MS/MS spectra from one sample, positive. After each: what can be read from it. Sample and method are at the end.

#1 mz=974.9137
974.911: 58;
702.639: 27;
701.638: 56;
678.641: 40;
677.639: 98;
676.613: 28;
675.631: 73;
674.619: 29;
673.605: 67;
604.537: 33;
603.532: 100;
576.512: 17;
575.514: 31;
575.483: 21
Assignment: Ion formula probably C62H120NO6+. (p = 0.78). tR 11.0 min. Energy setting: 20.
Annotated peaks: 576.512 = C37H68O4+•; 603.532 = C39H71O4+; 673.605 = C43H79NO4+•; 674.619 = C44H82O4+•; 675.631 = C44H83O4+; 974.911 = C62H120NO6+ (precursor)

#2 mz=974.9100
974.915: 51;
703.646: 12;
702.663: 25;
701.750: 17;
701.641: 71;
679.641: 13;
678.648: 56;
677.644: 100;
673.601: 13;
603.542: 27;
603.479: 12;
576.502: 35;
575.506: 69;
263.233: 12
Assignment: The ion is C62H120NO6+. Class: Glycerolipids. A better scan would help confirm this. (p = 0.94). tR 11.1 min. Energy setting: 20.
Annotated peaks: 575.506 = C37H67O4+; 576.502 = C36H66NO4+; 673.601 = C43H79NO4+•; 677.644 = C44H85O4+; 701.641 = C46H85O4+; 701.750 = C49H97O+; 702.663 = C42H88NO6+; 703.646 = C45H85NO4+•; 974.915 = C62H120NO6+ (precursor)

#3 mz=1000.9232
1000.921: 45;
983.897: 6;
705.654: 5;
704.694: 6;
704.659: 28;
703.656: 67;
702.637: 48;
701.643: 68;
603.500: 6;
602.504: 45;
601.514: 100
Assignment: The ion is C64H122NO6+. Class: Glycerolipids. (p = 1.00). tR 11.1 min. Energy setting: 20.
Annotated peaks: 603.500 = C38H67O5+; 701.643 = C46H85O4+; 702.637 = C45H84NO4+; 703.656 = C46H87O4+; 704.694 = C46H90NO3+; 983.897 = C64H119O6+; 1000.921 = C64H122NO6+ (precursor)

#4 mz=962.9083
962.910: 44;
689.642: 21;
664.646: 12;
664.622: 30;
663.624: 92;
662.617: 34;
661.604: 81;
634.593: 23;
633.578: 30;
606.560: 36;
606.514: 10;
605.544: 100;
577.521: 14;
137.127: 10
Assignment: The ion is C61H120NO6+. Class: Glycerolipids. (p = 1.00). tR 11.1 min. Energy setting: 20.
Annotated peaks: 577.521 = C37H69O4+; 633.578 = C41H77O4+; 661.604 = C42H79NO4+•; 663.624 = C43H83O4+; 664.622 = C42H82NO4+; 689.642 = C45H85O4+; 962.910 = C61H120NO6+ (precursor)

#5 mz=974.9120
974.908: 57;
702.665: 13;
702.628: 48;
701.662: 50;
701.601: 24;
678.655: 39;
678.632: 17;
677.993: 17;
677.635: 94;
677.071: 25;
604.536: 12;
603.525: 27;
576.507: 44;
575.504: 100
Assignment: Ion formula probably C62H120NO6+. Class: Glycerolipids. (p = 0.89). tR 11.1 min. Energy setting: 20.
Annotated peaks: 575.504 = C37H67O4+; 603.525 = C38H69NO4+•; 701.662 = C43H89O6+; 974.908 = C62H120NO6+ (precursor)

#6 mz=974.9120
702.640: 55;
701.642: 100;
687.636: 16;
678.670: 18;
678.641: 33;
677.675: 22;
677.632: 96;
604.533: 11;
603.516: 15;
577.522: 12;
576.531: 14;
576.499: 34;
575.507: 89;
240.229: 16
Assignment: Ion formula probably C62H120NO6+. Class: Glycerolipids. (p = 0.84). tR 11.1 min. Energy setting: 20.
Annotated peaks: 575.507 = C37H67O4+; 576.499 = C36H66NO4+; 576.531 = C37H70NO3+; 577.522 = C37H69O4+; 604.533 = C38H70NO4+; 678.641 = C43H84NO4+; 701.642 = C46H85O4+; 702.640 = C45H84NO4+

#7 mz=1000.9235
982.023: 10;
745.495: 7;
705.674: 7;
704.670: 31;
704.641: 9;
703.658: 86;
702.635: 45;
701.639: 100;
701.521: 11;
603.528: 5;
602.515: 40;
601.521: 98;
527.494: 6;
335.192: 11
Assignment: The ion is C64H122NO6+. Class: Glycerolipids. (p = 1.00). tR 11.1 min. Energy setting: 20.
Annotated peaks: 601.521 = C39H69O4+; 602.515 = C38H68NO4+; 702.635 = C45H84NO4+; 703.658 = C46H87O4+

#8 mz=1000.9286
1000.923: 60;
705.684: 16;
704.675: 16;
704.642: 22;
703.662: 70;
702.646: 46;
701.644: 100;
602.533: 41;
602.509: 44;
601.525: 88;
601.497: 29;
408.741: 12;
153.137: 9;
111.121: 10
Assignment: Ion formula probably C64H122NO6+. Class: Glycerolipids. (p = 0.90). tR 11.2 min. Energy setting: 20.
Annotated peaks: 602.533 = C35H72NO6+; 701.644 = C46H85O4+; 703.662 = C46H87O4+; 1000.923 = C64H122NO6+ (precursor)

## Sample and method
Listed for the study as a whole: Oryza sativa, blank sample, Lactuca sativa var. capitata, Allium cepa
Acquired on: Waters Xevo G2 Q-Tof
Sample metadata: tissue: seed; organism: Cucurbita maxima
Data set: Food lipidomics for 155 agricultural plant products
